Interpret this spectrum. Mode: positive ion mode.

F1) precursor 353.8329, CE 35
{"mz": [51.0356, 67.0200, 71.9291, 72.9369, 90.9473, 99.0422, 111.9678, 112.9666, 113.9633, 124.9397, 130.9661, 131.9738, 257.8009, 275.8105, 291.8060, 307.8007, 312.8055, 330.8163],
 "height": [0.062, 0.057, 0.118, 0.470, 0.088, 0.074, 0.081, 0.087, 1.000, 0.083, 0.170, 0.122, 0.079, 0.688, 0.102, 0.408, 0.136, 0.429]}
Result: Reads as inorganic or metal-containing ion. Retention 13.8 min.

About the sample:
Species: Homo sapiens
MS platform: Thermo Orbitrap Fusion Lumos Tribrid
Clinical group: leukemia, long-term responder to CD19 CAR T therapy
Material: bone marrow serum
Time: day 28 after CAR T infusion
Method: reversed-phase positive
Treatment: CD19 CAR T cell therapy
Sample metadata: sample source: Bone marrow serum
Dataset: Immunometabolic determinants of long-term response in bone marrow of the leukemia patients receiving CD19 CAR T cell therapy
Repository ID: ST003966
